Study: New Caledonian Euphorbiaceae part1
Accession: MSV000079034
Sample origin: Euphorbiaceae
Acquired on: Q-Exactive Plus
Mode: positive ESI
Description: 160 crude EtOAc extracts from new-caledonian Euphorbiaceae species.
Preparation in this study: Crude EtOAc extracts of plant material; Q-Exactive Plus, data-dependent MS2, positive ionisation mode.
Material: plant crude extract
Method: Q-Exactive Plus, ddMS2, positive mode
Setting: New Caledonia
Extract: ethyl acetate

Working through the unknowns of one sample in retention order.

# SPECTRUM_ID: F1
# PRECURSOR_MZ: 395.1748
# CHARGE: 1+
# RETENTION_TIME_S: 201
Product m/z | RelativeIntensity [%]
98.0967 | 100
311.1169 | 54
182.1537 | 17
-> By mass alone: 98.0967 C6H12N+.

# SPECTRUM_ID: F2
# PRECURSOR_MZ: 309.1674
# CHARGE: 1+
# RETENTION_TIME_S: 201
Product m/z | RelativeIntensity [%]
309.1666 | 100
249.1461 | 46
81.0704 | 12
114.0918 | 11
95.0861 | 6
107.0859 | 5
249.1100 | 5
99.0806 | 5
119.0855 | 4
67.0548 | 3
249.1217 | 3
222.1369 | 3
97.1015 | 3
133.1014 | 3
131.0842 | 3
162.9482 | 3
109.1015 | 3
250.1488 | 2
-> By mass alone: 119.0855 C9H11+, 114.0918 C6H12NO+, 109.1015 C8H13+, 107.0859 C8H11+, 97.1015 C7H13+, 95.0861 C7H11+, 81.0704 C6H9+, 67.0548 C5H7+.

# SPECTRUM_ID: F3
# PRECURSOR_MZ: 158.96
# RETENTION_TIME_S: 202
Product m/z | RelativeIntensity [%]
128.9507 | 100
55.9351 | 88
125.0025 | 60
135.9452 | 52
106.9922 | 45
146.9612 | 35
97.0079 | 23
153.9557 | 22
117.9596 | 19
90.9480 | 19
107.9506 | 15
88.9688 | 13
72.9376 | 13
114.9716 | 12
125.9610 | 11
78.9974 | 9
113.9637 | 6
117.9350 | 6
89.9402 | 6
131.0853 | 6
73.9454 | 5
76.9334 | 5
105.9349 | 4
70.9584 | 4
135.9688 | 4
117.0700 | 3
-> Likely inorganic or metal-containing ion. Estimated probability 0.80.

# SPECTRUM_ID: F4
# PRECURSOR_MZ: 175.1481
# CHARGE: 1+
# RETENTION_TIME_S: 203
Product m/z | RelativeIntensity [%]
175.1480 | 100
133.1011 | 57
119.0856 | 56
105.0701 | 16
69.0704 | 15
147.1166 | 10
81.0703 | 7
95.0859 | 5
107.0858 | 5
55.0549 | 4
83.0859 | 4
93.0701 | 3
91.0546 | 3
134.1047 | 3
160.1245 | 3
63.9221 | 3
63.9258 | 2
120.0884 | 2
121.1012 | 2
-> By mass alone: 119.0856 C9H11+, 107.0858 C8H11+, 105.0701 C8H9+, 95.0859 C7H11+, 93.0701 C7H9+, 91.0546 C7H7+, 83.0859 C6H11+, 81.0703 C6H9+, 69.0704 C5H9+, 55.0549 C4H7+.

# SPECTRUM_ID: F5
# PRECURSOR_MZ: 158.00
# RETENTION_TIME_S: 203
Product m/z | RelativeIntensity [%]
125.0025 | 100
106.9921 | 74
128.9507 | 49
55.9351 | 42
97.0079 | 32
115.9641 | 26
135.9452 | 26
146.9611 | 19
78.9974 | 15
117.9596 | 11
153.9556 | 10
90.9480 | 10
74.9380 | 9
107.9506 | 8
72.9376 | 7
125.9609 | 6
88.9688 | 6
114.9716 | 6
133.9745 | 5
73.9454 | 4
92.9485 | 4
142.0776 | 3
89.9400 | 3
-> Likely inorganic or metal-containing ion. Estimated probability 0.80.

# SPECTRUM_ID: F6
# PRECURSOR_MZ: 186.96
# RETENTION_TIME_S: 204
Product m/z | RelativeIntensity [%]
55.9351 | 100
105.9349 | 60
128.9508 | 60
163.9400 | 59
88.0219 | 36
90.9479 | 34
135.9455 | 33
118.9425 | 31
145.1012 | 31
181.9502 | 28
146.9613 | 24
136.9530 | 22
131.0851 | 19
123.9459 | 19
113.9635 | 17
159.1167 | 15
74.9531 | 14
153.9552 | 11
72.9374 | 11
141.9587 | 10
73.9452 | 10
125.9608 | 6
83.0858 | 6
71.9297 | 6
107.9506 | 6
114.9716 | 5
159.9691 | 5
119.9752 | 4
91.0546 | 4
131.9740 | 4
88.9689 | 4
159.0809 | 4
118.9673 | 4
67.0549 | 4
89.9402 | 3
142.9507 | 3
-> Likely inorganic or metal-containing ion. Estimated probability 0.80.

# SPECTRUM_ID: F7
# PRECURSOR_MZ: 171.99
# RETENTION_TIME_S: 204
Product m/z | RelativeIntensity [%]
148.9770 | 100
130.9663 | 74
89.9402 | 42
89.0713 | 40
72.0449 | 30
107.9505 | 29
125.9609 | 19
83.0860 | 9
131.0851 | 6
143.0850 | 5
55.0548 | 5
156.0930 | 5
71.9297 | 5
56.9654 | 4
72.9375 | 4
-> Likely inorganic or metal-containing ion. Estimated probability 0.80.

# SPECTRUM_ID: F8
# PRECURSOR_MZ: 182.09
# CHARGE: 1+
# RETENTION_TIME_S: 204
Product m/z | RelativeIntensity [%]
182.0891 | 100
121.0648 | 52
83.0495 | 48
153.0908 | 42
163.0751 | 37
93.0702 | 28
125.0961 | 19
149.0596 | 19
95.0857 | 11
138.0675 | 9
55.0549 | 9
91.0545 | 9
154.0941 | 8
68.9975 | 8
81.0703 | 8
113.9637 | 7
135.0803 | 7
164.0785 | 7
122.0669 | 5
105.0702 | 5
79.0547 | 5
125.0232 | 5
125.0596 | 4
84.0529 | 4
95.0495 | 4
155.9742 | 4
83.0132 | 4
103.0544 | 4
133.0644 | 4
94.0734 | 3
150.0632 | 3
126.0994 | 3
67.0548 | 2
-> By mass alone: 83.0495 C5H7O+, 55.0549 C4H7+.

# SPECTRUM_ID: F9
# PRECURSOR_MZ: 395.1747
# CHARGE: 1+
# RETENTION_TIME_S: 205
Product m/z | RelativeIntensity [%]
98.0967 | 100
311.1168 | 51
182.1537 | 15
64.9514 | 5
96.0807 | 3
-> By mass alone: 98.0967 C6H12N+.

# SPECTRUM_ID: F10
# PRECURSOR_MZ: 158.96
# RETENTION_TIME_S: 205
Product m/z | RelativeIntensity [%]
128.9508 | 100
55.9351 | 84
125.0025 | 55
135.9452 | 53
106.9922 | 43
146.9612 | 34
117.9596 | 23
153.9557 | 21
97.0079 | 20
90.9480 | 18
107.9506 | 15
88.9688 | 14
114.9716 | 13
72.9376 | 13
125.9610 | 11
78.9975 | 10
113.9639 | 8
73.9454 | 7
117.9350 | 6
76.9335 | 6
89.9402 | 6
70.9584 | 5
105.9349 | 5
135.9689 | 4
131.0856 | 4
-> Likely inorganic or metal-containing ion. Estimated probability 0.80.

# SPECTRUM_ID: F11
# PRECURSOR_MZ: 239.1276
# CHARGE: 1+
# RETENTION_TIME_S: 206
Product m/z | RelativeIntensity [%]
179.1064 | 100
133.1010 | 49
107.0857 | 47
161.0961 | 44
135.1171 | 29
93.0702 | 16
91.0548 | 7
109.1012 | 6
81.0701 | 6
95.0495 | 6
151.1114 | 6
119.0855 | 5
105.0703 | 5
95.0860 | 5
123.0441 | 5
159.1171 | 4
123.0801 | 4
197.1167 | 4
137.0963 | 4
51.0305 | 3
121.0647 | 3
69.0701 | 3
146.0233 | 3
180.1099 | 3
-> By mass alone: 119.0855 C9H11+, 109.1012 C8H13+, 107.0857 C8H11+, 95.0495 C6H7O+, 93.0702 C7H9+, 91.0548 C7H7+, 81.0701 C6H9+.

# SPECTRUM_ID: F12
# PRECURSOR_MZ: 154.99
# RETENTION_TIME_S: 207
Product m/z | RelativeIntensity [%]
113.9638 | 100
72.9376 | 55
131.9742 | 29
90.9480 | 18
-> Likely inorganic or metal-containing ion. Estimated probability 0.80.

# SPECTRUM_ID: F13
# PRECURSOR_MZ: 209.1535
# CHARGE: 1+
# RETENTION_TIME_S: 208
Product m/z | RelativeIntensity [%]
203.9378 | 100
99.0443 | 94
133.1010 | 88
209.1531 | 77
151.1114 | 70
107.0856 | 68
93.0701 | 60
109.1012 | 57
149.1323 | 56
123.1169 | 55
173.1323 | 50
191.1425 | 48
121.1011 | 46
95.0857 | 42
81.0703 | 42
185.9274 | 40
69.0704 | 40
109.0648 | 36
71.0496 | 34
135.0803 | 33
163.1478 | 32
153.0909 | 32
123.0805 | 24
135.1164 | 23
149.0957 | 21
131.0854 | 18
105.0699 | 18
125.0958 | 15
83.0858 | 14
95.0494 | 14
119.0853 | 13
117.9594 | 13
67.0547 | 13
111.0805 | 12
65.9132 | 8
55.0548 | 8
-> By mass alone: 163.1478 C12H19+, 149.1323 C11H17+, 119.0853 C9H11+, 109.1012 C8H13+, 107.0856 C8H11+, 105.0699 C8H9+, 95.0857 C7H11+, 95.0494 C6H7O+, 93.0701 C7H9+, 83.0858 C6H11+, 81.0703 C6H9+, 71.0496 C4H7O+, 69.0704 C5H9+, 67.0547 C5H7+, 55.0548 C4H7+.

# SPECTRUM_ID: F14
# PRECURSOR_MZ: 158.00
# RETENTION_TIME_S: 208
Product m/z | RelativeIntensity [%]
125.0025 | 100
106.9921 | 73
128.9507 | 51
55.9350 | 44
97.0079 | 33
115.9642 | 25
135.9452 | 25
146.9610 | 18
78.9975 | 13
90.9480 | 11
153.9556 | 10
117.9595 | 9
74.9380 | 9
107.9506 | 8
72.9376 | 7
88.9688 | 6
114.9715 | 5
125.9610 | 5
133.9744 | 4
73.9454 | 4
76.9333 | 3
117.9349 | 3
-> Likely inorganic or metal-containing ion. Estimated probability 0.80.

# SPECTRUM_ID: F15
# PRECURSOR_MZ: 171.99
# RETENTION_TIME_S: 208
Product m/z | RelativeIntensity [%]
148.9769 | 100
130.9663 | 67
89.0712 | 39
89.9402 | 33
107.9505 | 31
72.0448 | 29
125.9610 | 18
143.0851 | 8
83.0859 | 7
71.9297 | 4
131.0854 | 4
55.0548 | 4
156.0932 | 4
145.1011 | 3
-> Likely inorganic or metal-containing ion. Estimated probability 0.80.

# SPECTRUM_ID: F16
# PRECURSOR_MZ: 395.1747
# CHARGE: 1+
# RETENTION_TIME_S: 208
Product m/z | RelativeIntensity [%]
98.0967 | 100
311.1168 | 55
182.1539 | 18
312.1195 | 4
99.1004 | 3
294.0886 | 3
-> By mass alone: 98.0967 C6H12N+.
